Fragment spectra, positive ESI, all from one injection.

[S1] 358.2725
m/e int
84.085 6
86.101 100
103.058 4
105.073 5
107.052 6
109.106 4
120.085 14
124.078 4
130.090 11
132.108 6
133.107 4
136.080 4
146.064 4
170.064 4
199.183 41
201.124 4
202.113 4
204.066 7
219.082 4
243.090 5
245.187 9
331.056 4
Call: Ion formula probably C18H36N3O4+. Much of the strong signal is not assigned to this ion. Eluted at 225 s.

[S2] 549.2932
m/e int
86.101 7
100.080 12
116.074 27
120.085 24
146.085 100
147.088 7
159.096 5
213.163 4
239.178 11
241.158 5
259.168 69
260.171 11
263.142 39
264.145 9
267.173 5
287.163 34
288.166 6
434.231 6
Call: Ion formula probably C27H41N4O8+. Eluted at 226 s.
Annotated peaks: 239.178: C13H23N2O2+; 259.168: C12H23N2O4+; 263.142: C14H19N2O3+; 267.173: C14H23N2O3+; 287.163: C13H23N2O5+; 434.231: C22H32N3O6+

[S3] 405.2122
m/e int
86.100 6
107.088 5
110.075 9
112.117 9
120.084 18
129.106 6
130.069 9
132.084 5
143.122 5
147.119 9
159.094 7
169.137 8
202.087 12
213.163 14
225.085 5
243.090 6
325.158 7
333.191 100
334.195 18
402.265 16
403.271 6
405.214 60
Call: Likely formula C17H34O9 ([M+Na]+, ion C17H34NaO9+). Eluted at 227 s.
Possible structures for C17H34O9 [M+Na]+ (probability): CCOCCOCCOCCOCCOCCOCCOCCC(=O)O (0.23); not listed (0.77)

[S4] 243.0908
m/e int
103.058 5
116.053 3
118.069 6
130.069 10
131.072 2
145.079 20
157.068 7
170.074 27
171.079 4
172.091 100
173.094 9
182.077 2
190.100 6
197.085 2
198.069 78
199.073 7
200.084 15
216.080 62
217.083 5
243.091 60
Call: Ion formula probably C12H11N4O2+. A better scan would help confirm this. Much of the strong signal is not assigned to this ion. Eluted at 228 s.

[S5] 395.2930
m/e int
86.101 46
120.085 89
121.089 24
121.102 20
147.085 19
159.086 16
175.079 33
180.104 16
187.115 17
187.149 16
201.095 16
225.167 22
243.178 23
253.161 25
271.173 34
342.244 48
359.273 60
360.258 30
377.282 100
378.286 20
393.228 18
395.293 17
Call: Likely formula C22H38N2O4 ([M+H]+, ion C22H39N2O4+). Much of the strong signal is not assigned to this ion. Eluted at 237 s.

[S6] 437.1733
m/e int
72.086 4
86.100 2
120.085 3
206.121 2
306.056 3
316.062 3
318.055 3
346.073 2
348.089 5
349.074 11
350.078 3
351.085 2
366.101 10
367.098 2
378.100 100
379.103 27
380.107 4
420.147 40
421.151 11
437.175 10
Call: Losses from the precursor: NH3 to 420.147, C3H9N to 378.100. Formula: undetermined. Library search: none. Eluted at 238 s.

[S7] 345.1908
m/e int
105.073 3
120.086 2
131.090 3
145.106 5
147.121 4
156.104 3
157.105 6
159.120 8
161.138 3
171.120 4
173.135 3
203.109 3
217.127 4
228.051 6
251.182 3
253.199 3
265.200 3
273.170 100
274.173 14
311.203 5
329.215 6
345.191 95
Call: Likely formula C21H28O2S ([M+H]+, ion C21H29O2S+). Eluted at 238 s.
Annotated peaks: 145.106: C8H17S+; 147.121: C8H19S+; 157.105: C9H17S+; 159.120: C9H19S+; 171.120: C10H19S+; 273.170: C18H25S+ (C3H4O2 lost); 311.203: C21H27O2+ (H2S lost); 345.191: C21H29O2S+ (precursor)
Possible structures for C21H28O2S [M+H]+ (probability): CC(=O)C1CCC2C3CC4SCC5(CCC(=O)C=C45)C3CCC12C (0.39); CC(=O)C1CCC2C3CC4=C5CC(=O)CCC5(CS4)C3CCC12C (0.08); CSC=CC12CCC(=O)C=C1CCC1C3CCC(=O)C3(C)CCC12 (0.04); not listed (0.49)

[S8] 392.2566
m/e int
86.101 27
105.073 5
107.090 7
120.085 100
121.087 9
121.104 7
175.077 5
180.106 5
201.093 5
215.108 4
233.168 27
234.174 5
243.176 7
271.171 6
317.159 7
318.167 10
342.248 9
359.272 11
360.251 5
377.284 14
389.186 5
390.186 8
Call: Likely formula C21H33N3O4 ([M+H]+, ion C21H34N3O4+). Much of the strong signal is not assigned to this ion. Eluted at 238 s.

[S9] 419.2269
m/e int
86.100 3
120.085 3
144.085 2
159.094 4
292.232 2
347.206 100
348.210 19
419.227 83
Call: Likely formula C18H36O9 ([M+Na]+, ion C18H36NaO9+). Eluted at 241 s.
Possible structures for C18H36O9 [M+Na]+ (probability): CCCOCCOCCOCCOCCOCCOCCOCCC(=O)O (0.06); O=C(O)CCOCCCOCCCOCCCOCCCOCC(O)CO (in silico) (0.04); CC(C)OCCOCCOCCOCCOCCOCCOCCC(=O)O (0.04); COCCOCCOCCOCCOCCCOCCCOCCC(=O)O (in silico) (0.03); not listed (0.83)

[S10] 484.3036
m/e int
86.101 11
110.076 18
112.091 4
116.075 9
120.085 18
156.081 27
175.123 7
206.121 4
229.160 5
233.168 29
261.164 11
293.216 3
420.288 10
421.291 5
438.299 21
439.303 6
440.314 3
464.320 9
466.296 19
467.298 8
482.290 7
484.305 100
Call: Losses from the precursor: H2O to 466.296, CO2 to 440.314, CH2O2 to 438.299, CH2O2 + H2O to 420.288. Formula: undetermined. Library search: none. Eluted at 244 s.

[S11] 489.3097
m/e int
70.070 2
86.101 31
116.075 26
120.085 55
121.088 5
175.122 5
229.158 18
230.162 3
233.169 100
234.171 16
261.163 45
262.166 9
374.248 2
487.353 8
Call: Likely formula C26H40N4O5 ([M+H]+, ion C26H41N4O5+). Much of the strong signal is not assigned to this ion. Eluted at 244 s.

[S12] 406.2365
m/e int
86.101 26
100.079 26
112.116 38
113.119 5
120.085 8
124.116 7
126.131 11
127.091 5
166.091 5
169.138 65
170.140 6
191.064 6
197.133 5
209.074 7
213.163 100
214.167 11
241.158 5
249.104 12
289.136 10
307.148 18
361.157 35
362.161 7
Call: Ion formula probably C21H32N3O5+. A better scan would help confirm this. Much of the strong signal is not assigned to this ion. Eluted at 244 s.

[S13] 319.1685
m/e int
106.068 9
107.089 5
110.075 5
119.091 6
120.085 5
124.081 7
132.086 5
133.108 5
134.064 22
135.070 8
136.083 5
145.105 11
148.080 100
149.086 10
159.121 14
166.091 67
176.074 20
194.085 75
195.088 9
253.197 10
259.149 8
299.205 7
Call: Ion formula probably C17H23N2O4+. A better scan would help confirm this. Much of the strong signal is not assigned to this ion. Eluted at 245 s.

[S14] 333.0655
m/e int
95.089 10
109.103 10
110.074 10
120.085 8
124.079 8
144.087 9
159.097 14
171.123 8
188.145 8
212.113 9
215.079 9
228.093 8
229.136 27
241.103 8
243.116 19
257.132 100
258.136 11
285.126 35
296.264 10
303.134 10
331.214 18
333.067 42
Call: Ion formula probably C12H14N4NaO4S+. A better scan would help confirm this. Much of the strong signal is not assigned to this ion. Eluted at 247 s.

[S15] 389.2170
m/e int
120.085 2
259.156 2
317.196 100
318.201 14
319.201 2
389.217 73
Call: Ion formula probably C17H34NaO8+. Eluted at 249 s.
Possible structures for C17H34O8 [M+Na]+ (probability): CCCCOCCOCCOCCOCCOCCOCCC(=O)O (0.37); not listed (0.63)

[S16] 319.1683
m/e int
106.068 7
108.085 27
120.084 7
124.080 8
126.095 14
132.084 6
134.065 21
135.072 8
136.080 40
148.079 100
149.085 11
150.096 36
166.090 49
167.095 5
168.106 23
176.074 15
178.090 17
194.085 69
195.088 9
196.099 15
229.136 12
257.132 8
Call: Composition C17H23N2O4+; not identified further. A better scan would help confirm this. Much of the strong signal is not assigned to this ion. Eluted at 250 s.

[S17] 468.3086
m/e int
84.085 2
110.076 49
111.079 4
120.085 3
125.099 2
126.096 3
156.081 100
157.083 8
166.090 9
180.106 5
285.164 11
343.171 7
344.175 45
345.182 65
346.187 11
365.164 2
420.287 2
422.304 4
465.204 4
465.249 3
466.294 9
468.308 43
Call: Ion formula probably C24H42N3O6+. A better scan would help confirm this. Much of the strong signal is not assigned to this ion. Eluted at 250 s.

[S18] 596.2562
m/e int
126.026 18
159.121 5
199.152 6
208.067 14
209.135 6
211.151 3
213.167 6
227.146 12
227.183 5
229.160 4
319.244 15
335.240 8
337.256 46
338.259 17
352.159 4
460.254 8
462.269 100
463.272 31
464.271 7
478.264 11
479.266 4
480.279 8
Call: [M+H]+ of C26H45NO10S2; a weak lead is 3-Sulfocholyltaurine, CC(CCC(=O)NCCS(=O)(=O)O)C1CCC2C3C(O)CC4CC(OS(=O)(=O)O)CCC4(C)C3CC(O)C12C or something close to it. Eluted at 252 s.
Annotated peaks: 159.121: C9H19S+; 199.152: C12H23S+; 209.135: C16H17+; 213.167: C13H25S+; 227.146: C13H23OS+; 227.183: C14H27S+; 319.244: C24H31+; 460.254: C22H38NO9+; 462.269: C22H40NO9+
Possible structures for C26H45NO10S2 [M+H]+ (probability): 3-Sulfocholyltaurine, CC(CCC(=O)NCCS(=O)(=O)O)C1CCC2C3C(O)CC4CC(OS(=O)(=O)O)CCC4(C)C3CC(O)C12C (0.40); CC(CCC(=O)NCCS(=O)(=O)O)C1CCC2C3C(OS(=O)(=O)O)CC4CC(O)CCC4(C)C3CC(O)C12C (0.13); CC(CCC(=O)NCCS(=O)(=O)O)C1CCC2C3C(OS(=O)(=O)O)C(O)C4CC(O)CCC4(C)C3CCC12C (0.06); not listed (0.41)

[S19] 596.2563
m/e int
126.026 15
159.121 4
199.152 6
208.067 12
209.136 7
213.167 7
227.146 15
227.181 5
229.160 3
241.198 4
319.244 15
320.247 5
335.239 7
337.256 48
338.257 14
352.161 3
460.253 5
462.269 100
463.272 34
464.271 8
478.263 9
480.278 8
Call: [M+H]+ of C26H45NO10S2; a weak lead is 3-Sulfocholyltaurine, CC(CCC(=O)NCCS(=O)(=O)O)C1CCC2C3C(O)CC4CC(OS(=O)(=O)O)CCC4(C)C3CC(O)C12C or something close to it. Eluted at 253 s.
Annotated peaks: 199.152: C12H23S+; 209.136: C13H21S+; 227.181: C17H23+; 319.244: C24H31+; 335.239: C24H31O+; 462.269: C22H40NO9+
Possible structures for C26H45NO10S2 [M+H]+ (probability): 3-Sulfocholyltaurine, CC(CCC(=O)NCCS(=O)(=O)O)C1CCC2C3C(O)CC4CC(OS(=O)(=O)O)CCC4(C)C3CC(O)C12C (0.40); CC(CCC(=O)NCCS(=O)(=O)O)C1CCC2C3C(OS(=O)(=O)O)CC4CC(O)CCC4(C)C3CC(O)C12C (0.13); CC(CCC(=O)NCCS(=O)(=O)O)C1CCC2C3C(OS(=O)(=O)O)C(O)C4CC(O)CCC4(C)C3CCC12C (0.06); not listed (0.41)

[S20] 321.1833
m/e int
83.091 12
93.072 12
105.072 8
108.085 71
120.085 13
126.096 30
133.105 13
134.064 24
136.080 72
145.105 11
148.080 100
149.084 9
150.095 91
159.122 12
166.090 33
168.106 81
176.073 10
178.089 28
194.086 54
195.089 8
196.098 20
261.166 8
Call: Ion formula probably C17H25N2O4+. This spectrum alone may not be enough to confirm it. Much of the strong signal is not assigned to this ion. Eluted at 253 s.

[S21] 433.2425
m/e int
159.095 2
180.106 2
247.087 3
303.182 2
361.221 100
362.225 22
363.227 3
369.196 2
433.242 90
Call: Likely formula C19H38O9 ([M+Na]+, ion C19H38NaO9+). Class: Carboxylic acids and derivatives. Eluted at 255 s.
Annotated peaks: 361.221: C16H34NaO7+ (C3H4O2 lost); 433.242: C19H38NaO9+ (precursor)
Possible structures for C19H38O9 [M+Na]+ (probability): CCCCOCCOCCOCCOCCOCCOCCOCCC(=O)O (0.23); not listed (0.77)

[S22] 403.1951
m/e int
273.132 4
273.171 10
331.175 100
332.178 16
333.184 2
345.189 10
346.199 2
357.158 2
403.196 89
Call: Likely formula C17H32O9 ([M+Na]+, ion C17H32NaO9+). Eluted at 255 s.
Annotated peaks: 345.189: C15H30NaO7+ (C2H2O2 lost); 403.196: C17H32NaO9+ (precursor)
Possible structures for C17H32O9 [M+Na]+ (probability): C=CCOCCOCCOCCOCCOCCOCCOCC(=O)O (0.21); C=COCCOCCOCCOCCOCCOCCOCCC(=O)O (0.13); C=CC(=O)OCCOCCOCCOCCOCCOCCOCCO (0.04); not listed (0.62)

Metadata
Organism: Mus musculus
Mass spectrometer: impact
Preparation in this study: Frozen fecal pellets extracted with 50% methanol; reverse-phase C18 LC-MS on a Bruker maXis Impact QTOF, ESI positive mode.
Sample metadata: material: feces; time: day 17 post-infection; treatment: Trypanosoma cruzi infection (CL+Luc); method: LC-MS C18 positive ESI, maXis Impact; infection phase: post; latitude and longitude as deposited: 32.84 N, 117.26 W; health: Chagas disease (infected); extract: 50% methanol
Repository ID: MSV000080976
